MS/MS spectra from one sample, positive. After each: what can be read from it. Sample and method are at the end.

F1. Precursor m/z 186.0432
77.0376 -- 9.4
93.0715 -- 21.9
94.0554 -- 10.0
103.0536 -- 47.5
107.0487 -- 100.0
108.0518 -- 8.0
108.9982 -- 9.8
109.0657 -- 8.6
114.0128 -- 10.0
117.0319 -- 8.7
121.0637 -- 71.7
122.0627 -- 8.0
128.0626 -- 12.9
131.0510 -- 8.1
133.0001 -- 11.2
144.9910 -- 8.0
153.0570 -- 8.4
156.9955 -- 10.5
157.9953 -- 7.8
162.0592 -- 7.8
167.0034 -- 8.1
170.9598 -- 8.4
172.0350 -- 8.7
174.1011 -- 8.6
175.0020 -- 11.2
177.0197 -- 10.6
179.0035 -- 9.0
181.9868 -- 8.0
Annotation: By mass alone: 107.0487 C7H7O+. Elutes at 2.9 min.

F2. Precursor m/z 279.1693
84.0804 -- 2.9
91.0530 -- 3.4
103.0548 -- 26.8 C8H7+ (loss of C7H16N2O3)
104.0574 -- 3.5
105.0696 -- 11.2 C8H9+ (loss of C7H14N2O3)
115.0518 -- 3.5
117.0689 -- 6.1 C9H9+ (loss of C6H14N2O3)
120.0806 -- 100.0 C8H10N+ (loss of C7H13NO3)
121.0836 -- 11.1
128.0542 -- 2.8
129.0692 -- 4.1 C10H9+ (loss of C5H14N2O3)
130.0637 -- 2.9
149.0240 -- 2.9
151.0580 -- 2.8
154.0768 -- 3.7
156.0895 -- 2.8
178.0777 -- 6.7
179.0834 -- 6.3
181.0476 -- 2.7
190.0794 -- 3.8
191.0854 -- 8.2
192.0946 -- 4.3
203.0854 -- 7.9
204.0912 -- 6.0
205.1021 -- 9.6
217.0987 -- 3.6
218.1076 -- 6.1
233.1304 -- 8.1
Annotation: Ion C15H23N2O3+, likely [M+H]+ of C15H22N2O3; structure open. Class: Carboxylic acids and derivatives. (p = 0.90). Elutes at 2.7 min.
Candidates for C15H22N2O3 [M+H]+, with the chance of each: H-Phe-Leu-OH, CC(C)CC(NC(=O)C(N)Cc1ccccc1)C(=O)O: 20%; Phenylalanylisoleucine, CCC(C)C(NC(=O)C(N)Cc1ccccc1)C(=O)O: 3%; other: 77%

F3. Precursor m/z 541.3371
98.0977 -- 3.8
112.1117 -- 19.7 C7H14N+
129.1378 -- 17.5 C7H17N2+
151.0744 -- 12.0 C9H11O2+
155.1179 -- 8.9 C8H15N2O+
163.0748 -- 4.7 C10H11O2+
191.0697 -- 100.0 C11H11O3+
192.0737 -- 9.9
193.0739 -- 2.9
206.1167 -- 5.1 C12H16NO2+
207.1180 -- 3.2
247.1432 -- 6.2 C14H19N2O2+
248.1268 -- 17.4 C14H18NO3+
277.1878 -- 7.5
303.1698 -- 8.0 C17H23N2O3+
311.1833 -- 3.2
319.1985 -- 11.0
320.2033 -- 4.3
351.2724 -- 4.3
360.2267 -- 8.5 C20H30N3O3+ (loss of C10H15NO2)
362.2411 -- 5.9
363.2484 -- 3.4
375.2732 -- 4.9 C21H35N4O2+ (loss of C9H10O3)
377.2528 -- 28.7 C20H33N4O3+ (loss of C10H12O2)
378.2553 -- 6.9
393.2852 -- 6.0 C21H37N4O3+ (loss of C9H8O2)
524.3130 -- 6.8
541.3378 -- 87.6 C30H45N4O5+ (precursor)
Annotation: Ion C30H45N4O5+, likely [M+H]+ of C30H44N4O5; structure open. (p = 0.87). Elutes at 2.9 min.

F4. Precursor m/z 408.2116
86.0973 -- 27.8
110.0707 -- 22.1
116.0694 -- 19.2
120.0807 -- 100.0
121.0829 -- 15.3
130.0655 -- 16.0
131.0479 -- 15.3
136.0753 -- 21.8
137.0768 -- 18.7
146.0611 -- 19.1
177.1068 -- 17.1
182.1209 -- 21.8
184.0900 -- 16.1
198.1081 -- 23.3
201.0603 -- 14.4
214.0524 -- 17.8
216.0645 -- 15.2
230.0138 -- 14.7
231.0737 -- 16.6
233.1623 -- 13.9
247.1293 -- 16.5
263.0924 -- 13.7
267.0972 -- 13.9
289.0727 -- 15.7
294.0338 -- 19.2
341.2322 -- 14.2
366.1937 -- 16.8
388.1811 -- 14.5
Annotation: Ion formula probably C20H30N3O6+. Elutes at 2.7 min.

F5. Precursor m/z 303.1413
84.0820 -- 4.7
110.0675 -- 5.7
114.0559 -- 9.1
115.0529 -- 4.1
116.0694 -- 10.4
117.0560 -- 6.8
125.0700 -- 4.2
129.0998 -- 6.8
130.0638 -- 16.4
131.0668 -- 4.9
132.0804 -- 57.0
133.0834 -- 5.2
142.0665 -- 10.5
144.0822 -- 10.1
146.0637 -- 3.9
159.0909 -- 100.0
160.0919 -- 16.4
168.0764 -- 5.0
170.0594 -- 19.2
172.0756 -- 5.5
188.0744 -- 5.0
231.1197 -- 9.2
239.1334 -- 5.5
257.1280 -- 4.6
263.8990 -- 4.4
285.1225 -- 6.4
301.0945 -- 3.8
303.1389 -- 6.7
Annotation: By mass alone: 159.0909 C10H11N2+, 132.0804 C9H10N+. Possible markers: 159.0909 (tryptophan immonium). Elutes at 2.8 min.

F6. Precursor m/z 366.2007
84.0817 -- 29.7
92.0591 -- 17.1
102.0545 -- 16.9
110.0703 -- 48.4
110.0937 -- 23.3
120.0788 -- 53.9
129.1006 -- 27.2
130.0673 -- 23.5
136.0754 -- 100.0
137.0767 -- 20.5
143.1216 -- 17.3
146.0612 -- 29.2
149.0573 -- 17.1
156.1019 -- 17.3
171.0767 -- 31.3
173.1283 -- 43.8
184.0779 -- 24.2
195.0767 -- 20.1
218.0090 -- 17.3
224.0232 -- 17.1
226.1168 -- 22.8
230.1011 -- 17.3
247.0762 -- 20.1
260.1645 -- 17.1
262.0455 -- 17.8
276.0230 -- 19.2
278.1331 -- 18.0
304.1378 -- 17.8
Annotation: The ion is C18H28N3O5+. This scan alone may not settle the call. Elutes at 2.8 min.

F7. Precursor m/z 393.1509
120.0799 -- 2.9
136.0743 -- 4.3
175.0722 -- 2.6
201.1214 -- 1.8
202.0742 -- 1.9
203.0790 -- 2.3
204.0872 -- 8.7 C9H10N5O+ (loss of C7H11NO5)
216.0871 -- 100.0 C10H10N5O+ (loss of C6H11NO5)
217.0913 -- 11.9
218.1023 -- 4.7
225.0655 -- 3.4
226.0700 -- 2.1
229.0927 -- 1.9
230.1028 -- 12.9 C11H12N5O+ (loss of C5H9NO5)
240.0872 -- 47.0 C12H10N5O+ (loss of C4H11NO5)
241.0924 -- 8.9
246.0982 -- 16.0 C11H12N5O2+ (loss of C5H9NO4)
257.1084 -- 1.9
258.0962 -- 3.6
268.0817 -- 9.2
272.1120 -- 8.7 C12H18NO6+ (loss of C4H3N5)
283.0934 -- 2.2
300.1082 -- 46.4 C14H14N5O3+ (loss of C2H7NO3)
301.1098 -- 8.5
311.0887 -- 1.8
343.1112 -- 2.5
361.1240 -- 3.0
393.1503 -- 2.4 C16H21N6O6+ (precursor)
Annotation: Tentatively COC(=O)NC(C(=O)OC)C(O)Cc1c(C)nc2n(C)c3nc[nH]c3c(=O)n12 (C16H20N6O6, [M+H]+). Class: Carboxylic acids and derivatives. (p = 0.65). Elutes at 2.8 min.
Candidates for C16H20N6O6 [M+H]+, with the chance of each: COC(=O)NC(C(=O)OC)C(O)Cc1c(C)nc2n(C)c3nc[nH]c3c(=O)n12: 65%; COC(=O)NC(CC(O)c1c(C)nc2n(C)c3nc[nH]c3c(=O)n12)C(=O)OC (in silico): 3%; other: 32%

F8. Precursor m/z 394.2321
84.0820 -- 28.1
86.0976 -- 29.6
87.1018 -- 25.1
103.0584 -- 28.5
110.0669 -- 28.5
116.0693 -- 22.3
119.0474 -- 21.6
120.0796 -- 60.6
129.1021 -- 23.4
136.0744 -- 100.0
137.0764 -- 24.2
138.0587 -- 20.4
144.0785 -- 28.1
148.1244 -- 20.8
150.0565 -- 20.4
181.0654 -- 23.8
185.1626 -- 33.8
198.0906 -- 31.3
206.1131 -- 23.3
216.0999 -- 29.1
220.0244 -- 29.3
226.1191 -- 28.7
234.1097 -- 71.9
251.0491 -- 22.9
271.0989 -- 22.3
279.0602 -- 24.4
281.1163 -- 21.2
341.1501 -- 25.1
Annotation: By mass alone: 129.1021 C6H13N2O+. Elutes at 2.7 min.

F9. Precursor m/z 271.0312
91.0547 -- 3.4
92.0495 -- 39.2 C6H6N+ (loss of C3H5N3O2S2)
93.0565 -- 3.4
93.0694 -- 3.2
95.0845 -- 5.7 C7H11+ (loss of C2N4O2S2)
103.0527 -- 3.3
105.0691 -- 6.9
107.0861 -- 5.0
108.0443 -- 100.0 C6H6NO+ (loss of C3H5N3OS2)
109.0473 -- 7.1
116.0267 -- 8.5 C3H6N3S+ (loss of C6H5NO2S)
119.0848 -- 6.3
121.1003 -- 4.0
133.1007 -- 8.5
135.0810 -- 3.2
136.0802 -- 3.4
145.1014 -- 3.9
147.1145 -- 3.3
156.0104 -- 37.9 C6H6NO2S+ (loss of C3H5N3S)
157.1018 -- 3.4
173.1319 -- 4.0
179.1063 -- 7.6
184.0038 -- 5.1
202.0150 -- 3.7
209.1064 -- 16.1
220.0271 -- 6.0
238.0362 -- 4.9
255.1113 -- 5.1
Annotation: [M+H]+ of C9H10N4O2S2, probably sulfamethizole, Cc1nnc(NS(=O)(=O)c2ccc(N)cc2)s1. Class: Benzene and substituted derivatives. (p = 0.82). Elutes at 2.6 min.
Candidates for C9H10N4O2S2 [M+H]+, with the chance of each: sulfamethizole, Cc1nnc(NS(=O)(=O)c2ccc(N)cc2)s1: 82%; Cc1nsc(NS(=O)(=O)c2ccc(N)cc2)n1: 3%; other: 15%

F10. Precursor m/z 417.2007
110.0692 -- 9.5
116.0718 -- 7.7
120.0775 -- 6.3
121.0654 -- 13.1
123.0456 -- 5.2
129.1038 -- 7.9
132.0878 -- 4.5
135.0437 -- 10.4 C8H7O2+
136.0745 -- 14.4 C8H10NO+
137.0596 -- 11.9 C8H9O2+
145.0282 -- 12.0 C9H5O2+
149.0587 -- 45.0 C9H9O2+
158.0571 -- 5.9
163.0389 -- 100.0 C9H7O3+
164.0402 -- 13.2
175.0840 -- 6.5
181.0950 -- 5.0
201.1212 -- 4.3
205.0145 -- 10.8
207.1170 -- 5.9 C16H15+
208.1067 -- 5.9
209.0882 -- 5.3
223.0270 -- 13.6
223.1481 -- 4.4 C17H19+ (loss of C5H10N2O6)
224.1096 -- 6.5
241.0370 -- 6.8
268.0977 -- 4.4
397.1687 -- 4.5
Annotation: Ion formula probably C22H29N2O6+. This scan alone may not settle the call. (p = 0.80). Elutes at 2.8 min.

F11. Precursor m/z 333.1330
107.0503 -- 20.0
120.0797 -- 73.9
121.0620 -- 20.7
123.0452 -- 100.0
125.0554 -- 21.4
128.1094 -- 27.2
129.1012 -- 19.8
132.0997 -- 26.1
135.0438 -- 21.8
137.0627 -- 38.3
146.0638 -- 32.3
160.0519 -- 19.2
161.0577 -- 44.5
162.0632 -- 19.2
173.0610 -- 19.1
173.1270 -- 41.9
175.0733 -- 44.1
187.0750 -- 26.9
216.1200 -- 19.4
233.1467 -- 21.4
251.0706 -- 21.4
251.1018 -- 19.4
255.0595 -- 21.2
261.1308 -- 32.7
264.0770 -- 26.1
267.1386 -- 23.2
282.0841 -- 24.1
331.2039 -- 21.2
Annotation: Precursor loses C6H10O4 to 187.0750. By mass alone: 120.0797 C8H10N+. Possible markers: 120.0797 (phenylalanine immonium). Elutes at 2.7 min.

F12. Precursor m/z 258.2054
84.0784 -- 1.8
93.0692 -- 2.8
95.0860 -- 2.1
96.0813 -- 2.1
98.0961 -- 2.0
109.0293 -- 1.7
109.1042 -- 2.4
110.0405 -- 1.5
119.0852 -- 2.9
121.1015 -- 1.9
122.1030 -- 2.0
123.1157 -- 2.6
124.1213 -- 1.6
135.1195 -- 1.6
140.8864 -- 1.5
147.0087 -- 1.7
158.1219 -- 2.0
177.0212 -- 1.6
194.1908 -- 2.1
216.0352 -- 1.8
222.1112 -- 1.6
222.1841 -- 51.9 C14H24NO+ (loss of 2 H2O)
223.1864 -- 7.5
240.1945 -- 100.0 C14H26NO2+ (loss of H2O)
241.1971 -- 25.4
242.2001 -- 1.7
245.0721 -- 2.1
258.2052 -- 24.5 C14H28NO3+ (precursor)
Annotation: Ion C14H28NO3+, likely [M+H]+ of C14H27NO3; structure open. (p = 0.90). Elutes at 2.9 min.
Candidates for C14H27NO3 [M+H]+, with the chance of each: CC1NC(CCCCCCCC(=O)O)CCC1O: 20%; other: 80%

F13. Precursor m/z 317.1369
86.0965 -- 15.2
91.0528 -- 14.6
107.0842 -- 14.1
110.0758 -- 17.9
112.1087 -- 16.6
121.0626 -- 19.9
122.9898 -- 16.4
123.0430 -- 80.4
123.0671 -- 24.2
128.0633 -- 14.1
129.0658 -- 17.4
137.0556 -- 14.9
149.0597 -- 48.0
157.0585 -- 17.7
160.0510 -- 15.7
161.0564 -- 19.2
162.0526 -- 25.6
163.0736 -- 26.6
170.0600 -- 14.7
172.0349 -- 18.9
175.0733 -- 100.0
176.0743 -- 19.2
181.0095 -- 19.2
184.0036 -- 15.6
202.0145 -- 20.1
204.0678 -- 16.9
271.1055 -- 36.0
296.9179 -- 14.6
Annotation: By mass alone: 129.0658 C5H9N2O2+, 86.0965 C5H12N+. Possible markers: 86.0965 (leucine or isoleucine immonium). Elutes at 2.8 min.

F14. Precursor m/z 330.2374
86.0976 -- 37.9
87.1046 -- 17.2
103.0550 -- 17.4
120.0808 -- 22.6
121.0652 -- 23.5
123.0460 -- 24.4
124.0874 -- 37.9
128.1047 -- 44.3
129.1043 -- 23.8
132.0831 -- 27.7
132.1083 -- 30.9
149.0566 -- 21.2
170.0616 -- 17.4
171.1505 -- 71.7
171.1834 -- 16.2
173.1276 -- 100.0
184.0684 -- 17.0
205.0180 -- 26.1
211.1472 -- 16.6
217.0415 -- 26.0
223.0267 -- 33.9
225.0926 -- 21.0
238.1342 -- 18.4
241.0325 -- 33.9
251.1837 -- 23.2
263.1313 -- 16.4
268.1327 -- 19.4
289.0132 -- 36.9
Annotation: The ion is C16H32N3O4+. This scan alone may not settle the call. Much of the strong signal is not assigned to this ion. Elutes at 2.8 min.

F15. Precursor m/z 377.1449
84.0808 -- 4.0 C5H10N+
86.0993 -- 4.6
110.0728 -- 4.0
120.0808 -- 15.6 C8H10N+
130.0870 -- 3.8
137.0602 -- 6.6 C8H9O2+
141.1044 -- 8.1
153.0537 -- 4.1 C8H9O3+
159.0917 -- 4.6 C10H11N2+
169.1306 -- 3.9
172.0871 -- 15.9 C10H10N3+
173.0903 -- 3.8
176.0981 -- 3.8
182.1208 -- 3.8
186.1261 -- 5.4
198.0651 -- 7.2 C11H8N3O+ (loss of C6H13NO5)
200.0813 -- 12.9 C11H10N3O+ (loss of C6H11NO5)
214.1014 -- 4.4
216.0750 -- 9.4
218.0994 -- 4.2
235.1073 -- 3.9
243.0858 -- 100.0 C11H15O6+ (loss of C6H6N4)
244.0359 -- 3.9
244.0897 -- 9.5
245.0884 -- 4.3
258.1502 -- 3.8
359.1338 -- 5.8 C17H19N4O5+ (loss of H2O)
377.1450 -- 22.9 C17H21N4O6+ (precursor)
Annotation: [M+H]+ of C17H20N4O6, probably Riboflavin, Cc1cc2nc3c(=O)[nH]c(=O)nc-3n(CC(O)C(O)C(O)CO)c2cc1C. Class: Pteridines and derivatives. (p = 0.86). Elutes at 2.8 min.
Candidates for C17H20N4O6 [M+H]+, with the chance of each: Riboflavin, Cc1cc2nc3c(=O)[nH]c(=O)nc-3n(CC(O)C(O)C(O)CO)c2cc1C: 86%; other: 14%

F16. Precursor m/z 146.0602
74.0179 -- 2.1
75.0225 -- 2.3
80.9689 -- 2.0
89.0407 -- 4.4
90.0483 -- 3.1
91.0547 -- 15.7 C7H7+ (loss of C2HNO)
92.0566 -- 2.0
95.0200 -- 3.6
101.0377 -- 8.4 C8H5+ (loss of CH3NO)
102.0137 -- 2.1
102.0474 -- 9.0
103.0516 -- 3.5
104.0503 -- 5.5
105.0342 -- 3.0
116.0375 -- 1.9
117.0575 -- 19.0 C8H7N+•
118.0646 -- 5.2 C8H8N+ (loss of CO)
119.0489 -- 2.0
120.0121 -- 1.8
127.0413 -- 1.9
128.0491 -- 100.0 C9H6N+ (loss of H2O)
129.0533 -- 23.1
131.0442 -- 1.9
132.0439 -- 15.8 C8H6NO+ (loss of CH2)
133.0517 -- 16.1 C8H7NO+•
133.9817 -- 2.2
144.0430 -- 5.6
146.0598 -- 13.3 C9H8NO+ (precursor)
Annotation: The ion is C9H8NO+. This scan alone may not settle the call. (p = 0.93). Elutes at 2.5 min.

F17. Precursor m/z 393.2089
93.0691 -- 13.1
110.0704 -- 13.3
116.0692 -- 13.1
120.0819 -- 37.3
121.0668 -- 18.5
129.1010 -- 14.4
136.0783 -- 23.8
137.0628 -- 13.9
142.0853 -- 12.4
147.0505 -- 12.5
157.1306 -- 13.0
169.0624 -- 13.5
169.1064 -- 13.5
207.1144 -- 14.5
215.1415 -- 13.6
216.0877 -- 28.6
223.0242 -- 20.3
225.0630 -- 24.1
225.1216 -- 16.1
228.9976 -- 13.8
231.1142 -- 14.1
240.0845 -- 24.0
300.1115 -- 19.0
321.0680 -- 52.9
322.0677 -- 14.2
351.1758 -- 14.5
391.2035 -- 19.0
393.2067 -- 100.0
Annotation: By mass alone: 110.0704 C5H8N3+, 93.0691 C7H9+. Possible markers: 110.0704 (histidine immonium). Elutes at 2.8 min.

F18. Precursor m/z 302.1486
84.0801 -- 2.5
114.0538 -- 7.2 C5H8NO2+ (loss of C11H12N2O)
115.0558 -- 3.1
116.0706 -- 11.6 C5H10NO2+ (loss of C11H10N2O)
117.0561 -- 7.1
118.0660 -- 2.8
125.0694 -- 4.0
130.0640 -- 18.6 C9H8N+ (loss of C7H12N2O3)
132.0803 -- 52.9 C9H10N+ (loss of C7H10N2O3)
133.0824 -- 4.2
142.0653 -- 11.8 C10H8N+ (loss of C6H12N2O3)
143.0709 -- 7.0
144.0802 -- 17.3 C10H10N+ (loss of C6H10N2O3)
144.1383 -- 3.0
146.0636 -- 2.9
159.0909 -- 100.0 C10H11N2+ (loss of C6H9NO3)
160.0934 -- 8.2
161.0629 -- 2.4
170.0598 -- 11.4 C11H8NO+ (loss of C5H12N2O2)
171.0643 -- 3.1
172.0759 -- 3.8
197.0997 -- 2.8
215.0669 -- 2.6
231.1196 -- 9.5
232.1221 -- 2.5
243.1111 -- 3.0
257.1282 -- 3.4
285.1198 -- 4.0
Annotation: [M+H]+ of C16H19N3O3; probably trp-pro, NC(Cc1c[nH]c2ccccc12)C(=O)N1CCCC1C(=O)O or a near isomer. Class: Carboxylic acids and derivatives. (p = 0.82). Elutes at 2.8 min.
Candidates for C16H19N3O3 [M+H]+, with the chance of each: trp-pro, NC(Cc1c[nH]c2ccccc12)C(=O)N1CCCC1C(=O)O: 82%; other: 18%

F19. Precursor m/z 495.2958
84.0823 -- 2.7
100.0764 -- 4.3
112.1119 -- 8.3 C7H14N+
129.1377 -- 4.0 C7H17N2+
155.1175 -- 15.3 C8H15N2O+
156.1201 -- 1.5
169.1319 -- 1.8
171.1493 -- 2.3 C9H19N2O+
213.0909 -- 3.5 C14H13O2+
225.0900 -- 9.3 C15H13O2+
229.2010 -- 4.5 C11H25N4O+
253.0849 -- 4.4 C16H13O3+
271.0950 -- 4.7 C16H15O4+
324.1594 -- 2.2 C20H22NO3+ (loss of C8H17N3O)
350.1735 -- 6.0 C22H24NO3+ (loss of C6H15N3O)
367.2011 -- 1.5 C22H27N2O3+ (loss of C6H12N2O)
368.1851 -- 2.1 C22H26NO4+ (loss of C6H13N3)
369.1821 -- 1.8
421.2107 -- 11.5 C25H29N2O4+ (loss of C3H10N2)
422.2155 -- 2.1
438.2353 -- 1.8
452.2541 -- 10.3 C26H34N3O4+ (loss of C2H5N)
453.2564 -- 3.8
466.2689 -- 31.8 C27H36N3O4+ (loss of CH3N)
467.2713 -- 9.3
478.2675 -- 17.8 C28H36N3O4+ (loss of NH3)
479.2714 -- 5.1
495.2958 -- 100.0 C28H39N4O4+ (precursor)
Annotation: Ion C28H39N4O4+, likely [M+H]+ of C28H38N4O4; structure open. Class: Macrolactams. (p = 0.77). Elutes at 2.8 min.
Candidates for C28H38N4O4 [M+H]+, with the chance of each: O=C1CC2NCCCNCCCCN(CCCN1)C(=O)CCc1ccc(O)c(c1)Oc1ccc2cc1 (in silico): 17%; other: 83%

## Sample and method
Organism: Mus musculus
MS platform: maXis
Material: feces
Treatment stage: Pre-treatment
Treatment: 6SL in drinking water
Method: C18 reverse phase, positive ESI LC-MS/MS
Time: d0 pre treatment
